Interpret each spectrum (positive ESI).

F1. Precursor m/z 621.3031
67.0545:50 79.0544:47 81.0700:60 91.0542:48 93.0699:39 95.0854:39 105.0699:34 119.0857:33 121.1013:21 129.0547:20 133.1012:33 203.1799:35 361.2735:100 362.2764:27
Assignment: Fragments with one fitting formula: 133.1012 C10H13+, 129.0547 C6H9O3+, 121.1013 C9H13+, 119.0857 C9H11+, 105.0699 C8H9+, 95.0854 C7H11+, 93.0699 C7H9+, 91.0542 C7H7+, 81.0700 C6H9+, 79.0544 C6H7+, 67.0545 C5H7+. Commonly read as 91.0542 (benzyl or tropylium), though other structures fit. No confident formula. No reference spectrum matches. RT = 302 s

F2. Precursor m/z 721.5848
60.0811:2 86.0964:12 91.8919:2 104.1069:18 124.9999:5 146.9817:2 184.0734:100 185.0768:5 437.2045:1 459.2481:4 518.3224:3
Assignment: Formula candidates: C39H82N2O7P+ 0.82. If right, neutral C39H81N2O7P, [M+H]+. If C39H82N2O7P+: fragments: 184.0734 C5H15NO4P+, 124.9999 C2H6O4P+, 104.1069 C5H14NO+, 86.0964 C5H12N+. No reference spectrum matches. RT = 316 s

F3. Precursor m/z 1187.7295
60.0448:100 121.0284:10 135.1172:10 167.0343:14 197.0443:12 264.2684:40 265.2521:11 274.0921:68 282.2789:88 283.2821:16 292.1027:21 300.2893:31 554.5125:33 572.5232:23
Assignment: Fragments with one fitting formula: 135.1172 C10H15+, 60.0448 C2H6NO+. No confident formula. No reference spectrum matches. RT = 339 s

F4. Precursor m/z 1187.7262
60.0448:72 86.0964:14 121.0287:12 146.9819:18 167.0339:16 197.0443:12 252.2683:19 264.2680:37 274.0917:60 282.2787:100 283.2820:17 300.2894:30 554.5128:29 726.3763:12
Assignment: Fragments with one fitting formula: 86.0964 C5H12N+, 60.0448 C2H6NO+. No confident formula. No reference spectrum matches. RT = 362 s

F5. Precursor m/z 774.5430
67.0546:29[C5H7+] 79.0543:16[C6H7+] 81.0700:24[C6H9+] 86.0964:31[C5H12N+] 91.0541:22[C7H7+] 93.0698:19[C7H9+] 95.0854:13[C7H11+] 105.0699:20[C8H9+] 119.0855:11[C9H11+] 146.9819:26 184.0735:100[C5H15NO4P+] 292.2987:10 385.2734:30[C25H37O3+] 390.2756:17[C20H41NO4P+]
Assignment: The ion is C45H77NO7P+. Likely class: Glycerophospholipids. This scan alone may not settle the call. RT = 389 s

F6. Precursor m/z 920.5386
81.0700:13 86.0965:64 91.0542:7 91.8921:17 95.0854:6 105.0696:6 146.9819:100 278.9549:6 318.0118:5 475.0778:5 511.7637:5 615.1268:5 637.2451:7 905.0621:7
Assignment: Fragments with one fitting formula: 105.0696 C8H9+, 95.0854 C7H11+, 91.0542 C7H7+, 86.0965 C5H12N+, 81.0700 C6H9+. Commonly read as 86.0965 (leucine or isoleucine immonium), though other structures fit. No confident formula. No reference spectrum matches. RT = 396 s

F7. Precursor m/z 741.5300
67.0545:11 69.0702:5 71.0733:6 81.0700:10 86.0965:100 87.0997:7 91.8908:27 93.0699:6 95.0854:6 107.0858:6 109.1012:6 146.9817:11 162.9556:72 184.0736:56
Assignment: Fragments with one fitting formula: 109.1012 C8H13+, 107.0858 C8H11+, 95.0854 C7H11+, 93.0699 C7H9+, 86.0965 C5H12N+, 81.0700 C6H9+, 69.0702 C5H9+, 67.0545 C5H7+. No confident formula. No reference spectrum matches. RT = 408 s

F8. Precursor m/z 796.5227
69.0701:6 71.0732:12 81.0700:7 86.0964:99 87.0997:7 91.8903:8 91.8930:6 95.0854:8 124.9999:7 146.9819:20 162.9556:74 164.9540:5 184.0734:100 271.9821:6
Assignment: Fragments with one fitting formula: 95.0854 C7H11+, 86.0964 C5H12N+, 81.0700 C6H9+, 69.0701 C5H9+. No confident formula. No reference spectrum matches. RT = 498 s

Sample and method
Sample origin: Mus sp.
Mass spectrometer: Q Exactive
Run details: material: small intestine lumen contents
Project: Mice GI lumen contents
Keywords: Metabolomics, Mice, Mice GI contents
